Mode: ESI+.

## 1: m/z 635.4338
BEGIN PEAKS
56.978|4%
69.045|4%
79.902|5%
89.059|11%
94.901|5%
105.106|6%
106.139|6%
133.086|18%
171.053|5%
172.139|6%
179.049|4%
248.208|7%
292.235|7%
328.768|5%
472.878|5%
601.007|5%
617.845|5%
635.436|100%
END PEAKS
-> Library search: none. No formula scored well. Elutes at 9.8 min.

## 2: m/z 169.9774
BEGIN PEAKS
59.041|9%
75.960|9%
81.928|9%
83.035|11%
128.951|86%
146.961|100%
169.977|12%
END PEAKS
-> Likely inorganic or metal-containing ion. Elutes at 7.4 min.

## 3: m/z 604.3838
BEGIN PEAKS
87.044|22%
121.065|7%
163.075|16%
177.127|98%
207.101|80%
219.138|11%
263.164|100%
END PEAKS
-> [M+NH4]+ of C34H50O8, probably Cc1cc(CCC(=O)OCCOCCOCCOC(=O)CCc2cc(C)c(O)c(C(C)(C)C)c2)cc(C(C)(C)C)c1O. Likely class: Benzene and substituted derivatives. Elutes at 10.8 min.
Possible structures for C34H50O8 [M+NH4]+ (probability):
85% Cc1cc(CCC(=O)OCCOCCOCCOC(=O)CCc2cc(C)c(O)c(C(C)(C)C)c2)cc(C(C)(C)C)c1O
15% none of these
Fragment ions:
263.164 C16H23O3+ (piece *CCOC(=O)CCc1cc(C)c(O)c(C(C)(C)C)c1)
219.138 C14H19O2+ (piece *C(=O)CCc1cc(C)c(O)c(C(C)(C)C)c1)
207.101 C12H15O3+
177.127 C12H17O+ (piece *Cc1cc(C)c(O)c(C(C)(C)C)c1)
163.075 C10H11O2+
121.065 C8H9O+
87.044 C4H7O2+

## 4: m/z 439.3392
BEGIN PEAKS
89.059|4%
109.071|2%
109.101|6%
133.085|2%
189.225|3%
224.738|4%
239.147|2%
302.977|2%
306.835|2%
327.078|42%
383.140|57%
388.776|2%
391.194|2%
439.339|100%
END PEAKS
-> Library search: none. No formula scored well. Elutes at 11.3 min.

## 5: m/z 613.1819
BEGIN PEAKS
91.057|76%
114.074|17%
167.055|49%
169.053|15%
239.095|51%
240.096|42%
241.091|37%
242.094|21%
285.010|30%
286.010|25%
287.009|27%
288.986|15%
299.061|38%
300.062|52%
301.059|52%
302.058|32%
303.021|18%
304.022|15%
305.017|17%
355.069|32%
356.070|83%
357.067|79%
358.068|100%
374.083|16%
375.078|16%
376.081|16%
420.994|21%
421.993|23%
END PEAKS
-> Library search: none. No formula scored well. Elutes at 13.8 min.

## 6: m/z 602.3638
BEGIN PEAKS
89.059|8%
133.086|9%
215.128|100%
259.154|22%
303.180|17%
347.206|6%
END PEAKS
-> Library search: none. No formula scored well. Elutes at 6.0 min.

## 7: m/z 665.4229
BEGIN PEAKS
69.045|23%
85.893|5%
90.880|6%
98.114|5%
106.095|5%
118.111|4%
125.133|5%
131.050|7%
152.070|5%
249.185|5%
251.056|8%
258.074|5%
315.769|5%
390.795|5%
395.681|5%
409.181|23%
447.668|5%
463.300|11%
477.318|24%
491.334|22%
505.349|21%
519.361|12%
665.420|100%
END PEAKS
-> Ion formula probably C32H66KO11+. This ion alone may not settle the call. Elutes at 10.9 min.

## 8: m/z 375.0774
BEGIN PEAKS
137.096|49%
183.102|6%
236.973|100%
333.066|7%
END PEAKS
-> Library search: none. Formula candidates: C19H16N2NaO3S+ (score 0.17, explains 66%). Elutes at 9.1 min.

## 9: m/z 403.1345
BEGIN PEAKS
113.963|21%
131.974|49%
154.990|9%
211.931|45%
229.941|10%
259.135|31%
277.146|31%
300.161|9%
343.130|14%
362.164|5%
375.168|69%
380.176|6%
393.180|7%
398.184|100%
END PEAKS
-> Probably not a sample metabolite as such: iron adduct ion, FeC16H31N2O4S+. Elutes at 9.0 min.

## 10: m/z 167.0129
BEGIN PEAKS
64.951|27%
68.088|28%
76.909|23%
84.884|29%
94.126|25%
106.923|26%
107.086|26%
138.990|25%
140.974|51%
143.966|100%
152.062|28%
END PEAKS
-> Likely inorganic or metal-containing ion. This scan alone may not settle the call. Elutes at 6.2 min.

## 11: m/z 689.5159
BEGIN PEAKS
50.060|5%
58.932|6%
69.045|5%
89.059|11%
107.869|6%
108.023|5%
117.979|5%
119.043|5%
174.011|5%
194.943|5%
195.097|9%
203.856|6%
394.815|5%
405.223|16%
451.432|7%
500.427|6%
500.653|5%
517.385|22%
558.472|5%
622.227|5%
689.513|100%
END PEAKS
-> Ion formula probably C36H74NaO10+. This ion alone may not settle the call. Elutes at 11.7 min.

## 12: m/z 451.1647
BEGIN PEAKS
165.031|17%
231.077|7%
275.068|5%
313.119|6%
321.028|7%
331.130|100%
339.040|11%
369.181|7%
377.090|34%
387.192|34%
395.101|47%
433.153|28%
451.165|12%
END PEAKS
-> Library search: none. Formula candidates: C25H29ClNaO4+ (score 0.09, explains 94%). Mass differences fit H2O to 433.153, C4H8 to 395.101. Elutes at 7.6 min.

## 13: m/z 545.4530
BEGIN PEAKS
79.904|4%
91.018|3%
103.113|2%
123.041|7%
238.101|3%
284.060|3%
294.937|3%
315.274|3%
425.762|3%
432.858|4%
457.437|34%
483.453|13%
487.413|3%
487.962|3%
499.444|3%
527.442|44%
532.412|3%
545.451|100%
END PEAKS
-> Ion formula probably C33H62NaO4+. Elutes at 11.6 min.
Fragment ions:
545.451 C33H62NaO4+ precursor
527.442 C33H60NaO3+ loss of H2O
483.453 C32H60NaO+ loss of CH2O3
123.041 C5H8NaO2+

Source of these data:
Instrument: LTQ Orbitrap Elite
Run type: blank
Method: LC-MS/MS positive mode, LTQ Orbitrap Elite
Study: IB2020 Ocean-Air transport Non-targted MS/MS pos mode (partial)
